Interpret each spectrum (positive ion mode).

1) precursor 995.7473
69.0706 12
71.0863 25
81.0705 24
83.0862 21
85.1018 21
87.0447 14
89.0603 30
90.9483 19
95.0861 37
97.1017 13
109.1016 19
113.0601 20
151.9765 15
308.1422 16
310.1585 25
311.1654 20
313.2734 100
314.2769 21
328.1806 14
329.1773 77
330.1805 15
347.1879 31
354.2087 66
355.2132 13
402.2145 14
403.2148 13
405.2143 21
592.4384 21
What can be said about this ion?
Fragments with one fitting formula: 97.1017 C7H13+, 89.0603 C4H9O2+, 87.0447 C4H7O2+, 85.1018 C6H13+, 83.0862 C6H11+, 81.0705 C6H9+, 71.0863 C5H11+, 69.0706 C5H9+. Possible markers: 89.0603 (polyethylene glycol unit). tR 2312 s.

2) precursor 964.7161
67.0550 7 C5H7+
69.0707 5 C5H9+
71.0863 7 C5H11+
72.0452 19
73.0292 6 C3H5O2+
81.0705 14 C6H9+
83.0862 6 C6H11+
85.1019 5 C6H13+
87.0447 20 C4H7O2+
89.0603 43 C4H9O2+
91.0585 7
95.0861 13 C7H11+
99.0809 7 C6H11O+
100.0762 100
101.0603 7 C5H9O2+
105.0339 10 C7H5O+
109.1015 7 C8H13+
113.0601 30 C6H9O2+
115.0757 11 C6H11O2+
117.0913 15 C6H13O2+
133.0861 14
195.0837 13
219.1739 5 C15H23O+
299.0619 8
307.2634 4 C20H35O2+
313.2734 6 C19H37O3+
353.2648 5
457.2645 12
Which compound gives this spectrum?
Tentative composition C48H102NO17+. The call may need more than this one scan. tR 2314 s.

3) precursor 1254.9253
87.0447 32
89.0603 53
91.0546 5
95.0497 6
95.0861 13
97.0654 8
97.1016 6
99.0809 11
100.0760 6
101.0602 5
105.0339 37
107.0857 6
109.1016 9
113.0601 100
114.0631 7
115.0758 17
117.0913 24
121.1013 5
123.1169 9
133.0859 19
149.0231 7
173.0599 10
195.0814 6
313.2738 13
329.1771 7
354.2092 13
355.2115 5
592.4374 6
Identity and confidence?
Fragments with one fitting formula: 97.1016 C7H13+, 89.0603 C4H9O2+, 87.0447 C4H7O2+. Possible markers: 89.0603 (polyethylene glycol unit). tR 2317 s.

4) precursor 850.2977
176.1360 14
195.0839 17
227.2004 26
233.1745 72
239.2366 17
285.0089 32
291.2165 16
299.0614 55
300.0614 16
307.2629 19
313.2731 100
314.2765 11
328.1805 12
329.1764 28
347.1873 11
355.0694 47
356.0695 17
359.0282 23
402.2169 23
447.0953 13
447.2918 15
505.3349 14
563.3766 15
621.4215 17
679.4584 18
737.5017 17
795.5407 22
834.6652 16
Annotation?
Reads as siloxane background ion. A better scan would help confirm this. tR 2319 s.

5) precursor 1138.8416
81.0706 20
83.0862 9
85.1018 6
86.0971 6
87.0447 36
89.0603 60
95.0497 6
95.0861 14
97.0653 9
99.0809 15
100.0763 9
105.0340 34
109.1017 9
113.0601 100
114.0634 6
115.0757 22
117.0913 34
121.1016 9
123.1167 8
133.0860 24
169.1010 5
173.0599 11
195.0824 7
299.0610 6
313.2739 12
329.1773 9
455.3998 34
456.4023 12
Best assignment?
Fragments with one fitting formula: 89.0603 C4H9O2+, 87.0447 C4H7O2+, 86.0971 C5H12N+, 85.1018 C6H13+, 83.0862 C6H11+, 81.0706 C6H9+. Possible markers: 89.0603 (polyethylene glycol unit). tR 2321 s.

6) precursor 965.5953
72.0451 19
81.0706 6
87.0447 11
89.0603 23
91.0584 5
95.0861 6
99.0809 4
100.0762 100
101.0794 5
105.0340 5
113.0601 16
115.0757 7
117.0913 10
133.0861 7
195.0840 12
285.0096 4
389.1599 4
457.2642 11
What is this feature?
Fragments with one fitting formula: 89.0603 C4H9O2+, 87.0447 C4H7O2+, 81.0706 C6H9+, 72.0451 C3H6NO+. Possible markers: 89.0603 (polyethylene glycol unit). tR 2322 s.

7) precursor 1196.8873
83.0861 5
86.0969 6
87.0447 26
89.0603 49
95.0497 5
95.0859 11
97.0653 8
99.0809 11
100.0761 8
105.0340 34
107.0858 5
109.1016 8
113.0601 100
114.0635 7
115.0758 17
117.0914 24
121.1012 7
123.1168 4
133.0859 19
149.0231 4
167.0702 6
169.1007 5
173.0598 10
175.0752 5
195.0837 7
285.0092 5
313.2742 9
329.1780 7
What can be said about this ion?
Fragments with one fitting formula: 89.0603 C4H9O2+, 87.0447 C4H7O2+, 86.0969 C5H12N+, 83.0861 C6H11+. Possible markers: 89.0603 (polyethylene glycol unit). tR 2324 s.

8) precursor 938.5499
67.0550 15 C5H7+
69.0707 21 C5H9+
73.0292 13 C3H5O2+
81.0705 30 C6H9+
83.0861 19 C6H11+
87.0446 52 C4H7O2+
89.0603 100 C4H9O2+
91.0583 23
95.0861 28 C7H11+
97.0654 12 C6H9O+
97.1017 15 C7H13+
99.0809 13 C6H11O+
101.0602 16 C5H9O2+
105.0339 17 C7H5O+
109.1015 17 C8H13+
113.0600 52 C6H9O2+
115.0757 21 C6H11O2+
117.0913 24 C6H13O2+
133.0860 35
195.0839 50
285.0092 18 C7H9O12+
307.2628 17 C20H35O2+
355.0697 15
358.1955 36
389.1598 23 C21H25O7+
390.1663 16 C13H28NO12+
430.2169 26 C31H28NO+
462.1885 16
Which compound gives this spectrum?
Tentative composition C49H80NO16+. tR 2329 s.

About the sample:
Species: Theonella swinhoei
Instrument: Q Exactive
Strain: yellow chemotype
Title: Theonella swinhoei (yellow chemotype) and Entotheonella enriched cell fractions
